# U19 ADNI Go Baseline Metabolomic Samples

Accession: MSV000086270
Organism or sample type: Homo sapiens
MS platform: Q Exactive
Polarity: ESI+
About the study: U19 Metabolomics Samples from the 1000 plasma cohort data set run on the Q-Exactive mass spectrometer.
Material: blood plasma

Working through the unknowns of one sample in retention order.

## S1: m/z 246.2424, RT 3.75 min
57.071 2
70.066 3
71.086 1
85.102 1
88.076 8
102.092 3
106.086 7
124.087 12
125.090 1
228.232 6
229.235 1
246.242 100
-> Ion formula C14H32NO2+; adduct and structure open. Class: Fatty Acyls.
Annotated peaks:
246.242 C14H32NO2+ precursor
228.232 C14H30NO+ (H2O lost)
85.102 C6H13+
71.086 C5H11+
57.071 C4H9+

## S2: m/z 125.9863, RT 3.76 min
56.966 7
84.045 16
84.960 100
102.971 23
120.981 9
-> Reads as calcium adduct ion (CaC3H4NO2+).

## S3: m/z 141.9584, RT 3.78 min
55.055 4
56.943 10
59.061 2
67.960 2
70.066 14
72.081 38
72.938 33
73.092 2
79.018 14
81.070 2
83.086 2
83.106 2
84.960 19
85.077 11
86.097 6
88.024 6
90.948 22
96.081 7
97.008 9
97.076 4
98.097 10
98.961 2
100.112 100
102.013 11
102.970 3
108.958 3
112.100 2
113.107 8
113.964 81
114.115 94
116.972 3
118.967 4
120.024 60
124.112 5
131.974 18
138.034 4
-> Reads as iron adduct ion (FeC3H4NO2+).

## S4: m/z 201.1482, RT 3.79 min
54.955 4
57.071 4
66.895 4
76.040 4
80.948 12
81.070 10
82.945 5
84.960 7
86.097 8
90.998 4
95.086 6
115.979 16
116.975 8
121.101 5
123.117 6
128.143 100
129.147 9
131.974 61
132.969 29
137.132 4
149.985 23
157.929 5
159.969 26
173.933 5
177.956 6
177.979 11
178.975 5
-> Ion formula C11H21O3+; adduct and structure open. This scan alone may not settle the call. Some main peaks are unassigned, so the spectrum may be mixed.

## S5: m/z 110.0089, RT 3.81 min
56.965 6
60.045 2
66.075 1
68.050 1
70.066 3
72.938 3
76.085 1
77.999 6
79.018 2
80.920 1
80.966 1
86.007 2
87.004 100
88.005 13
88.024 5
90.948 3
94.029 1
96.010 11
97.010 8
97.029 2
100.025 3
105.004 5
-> Reads as magnesium adduct ion (MgC3H4NO2+).

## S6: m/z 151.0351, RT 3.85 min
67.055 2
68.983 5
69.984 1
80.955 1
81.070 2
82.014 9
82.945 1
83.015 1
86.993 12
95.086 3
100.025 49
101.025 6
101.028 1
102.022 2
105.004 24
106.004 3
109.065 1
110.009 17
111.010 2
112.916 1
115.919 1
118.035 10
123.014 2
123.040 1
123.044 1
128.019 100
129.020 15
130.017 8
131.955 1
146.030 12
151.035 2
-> Reads as magnesium adduct ion (MgC5H7N2O2+).

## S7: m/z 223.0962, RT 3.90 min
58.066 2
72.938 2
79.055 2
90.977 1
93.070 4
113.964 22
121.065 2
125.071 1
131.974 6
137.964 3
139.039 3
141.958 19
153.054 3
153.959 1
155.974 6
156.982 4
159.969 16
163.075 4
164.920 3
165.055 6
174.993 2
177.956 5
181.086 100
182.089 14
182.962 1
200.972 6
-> C12H15O4+; most likely C12H14O4 as [M+H]+. No structure assigned.
Candidates, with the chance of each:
0.10 CMPF, CCCc1oc(CCC(=O)O)c(C(=O)O)c1C as [M+H-H2O]+
0.05 (5-hydroxy-4-methoxy-2-prop-1-enylphenyl) acetate, CC=Cc1cc(OC)c(O)cc1OC(C)=O as [M+H]+
0.03 6-hydroxy-7-methoxy-4,4-dimethyl-3H-chromen-2-one, COc1cc2c(cc1O)C(C)(C)CC(=O)O2 as [M+H]+
0.03 5,7-dimethoxy-4-methyl-3,4-dihydrochromen-2-one, COc1cc(OC)c2c(c1)OC(=O)CC2C as [M+H]+
0.79 not listed
Annotated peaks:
181.086 C10H13O3+ (C2H2O lost)
165.055 C9H9O3+ (C3H6O lost)
163.075 C10H11O2+ (C2H4O2 lost)

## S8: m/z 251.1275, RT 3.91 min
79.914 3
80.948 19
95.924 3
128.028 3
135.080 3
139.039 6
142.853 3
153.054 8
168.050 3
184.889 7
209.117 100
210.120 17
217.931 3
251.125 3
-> Ion formula probably C14H19O4+. This ion alone may not settle the call.
Annotated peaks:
251.125 C14H19O4+ precursor
209.117 C12H17O3+ (C2H2O lost)
153.054 C8H9O3+ (C6H10O lost)
139.039 C7H7O3+

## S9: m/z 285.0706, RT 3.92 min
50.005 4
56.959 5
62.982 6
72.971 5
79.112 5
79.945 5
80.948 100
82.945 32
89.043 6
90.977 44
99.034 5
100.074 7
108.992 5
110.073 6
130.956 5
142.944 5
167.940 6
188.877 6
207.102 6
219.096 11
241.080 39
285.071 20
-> Reads as inorganic or metal-containing ion. This scan alone may not settle the call.

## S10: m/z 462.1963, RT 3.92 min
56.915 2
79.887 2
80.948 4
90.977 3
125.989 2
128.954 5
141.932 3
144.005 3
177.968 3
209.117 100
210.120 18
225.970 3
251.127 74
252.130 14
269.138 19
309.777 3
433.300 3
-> Ion formula probably C20H32NO11+. This scan alone may not settle the call.
Annotated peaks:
269.138 C14H21O5+
251.127 C14H19O4+
209.117 C12H17O3+

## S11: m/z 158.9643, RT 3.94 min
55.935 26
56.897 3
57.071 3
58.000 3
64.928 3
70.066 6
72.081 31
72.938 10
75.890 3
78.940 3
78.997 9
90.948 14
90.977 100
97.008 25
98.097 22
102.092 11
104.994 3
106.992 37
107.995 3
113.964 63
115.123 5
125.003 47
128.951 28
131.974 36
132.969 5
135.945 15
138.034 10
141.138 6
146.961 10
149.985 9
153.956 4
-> Reads as inorganic or metal-containing ion. This scan alone may not settle the call.

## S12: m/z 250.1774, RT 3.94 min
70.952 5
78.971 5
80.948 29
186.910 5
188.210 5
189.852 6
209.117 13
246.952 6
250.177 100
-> Ion formula C13H25NNaO2+; adduct and structure open. This ion alone may not settle the call.

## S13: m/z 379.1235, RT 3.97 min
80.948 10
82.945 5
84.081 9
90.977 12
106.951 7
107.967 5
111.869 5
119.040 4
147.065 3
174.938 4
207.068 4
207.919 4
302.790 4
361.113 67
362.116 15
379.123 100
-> Likely mefloquine, OC(c1cc(C(F)(F)F)nc2c(C(F)(F)F)cccc12)C1CCCCN1 (C17H16F6N2O, [M+H]+). Class: Quinolines and derivatives.
Candidates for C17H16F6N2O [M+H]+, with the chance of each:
0.79 mefloquine, OC(c1cc(C(F)(F)F)nc2c(C(F)(F)F)cccc12)C1CCCCN1
0.21 not listed
Annotated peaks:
379.123 C17H17F6N2O+ precursor
361.113 C17H15F6N2+ (H2O lost)
84.081 C5H10N+ tetrahydropyridinium (piperidine type)

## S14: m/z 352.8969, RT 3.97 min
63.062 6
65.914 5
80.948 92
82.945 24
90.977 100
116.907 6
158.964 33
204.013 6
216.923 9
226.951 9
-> Reads as inorganic or metal-containing ion.

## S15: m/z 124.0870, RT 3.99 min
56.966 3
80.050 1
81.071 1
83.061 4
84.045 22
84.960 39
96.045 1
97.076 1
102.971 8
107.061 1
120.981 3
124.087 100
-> Ion formula probably C6H10N3+. This spectrum alone may not be enough to confirm it.
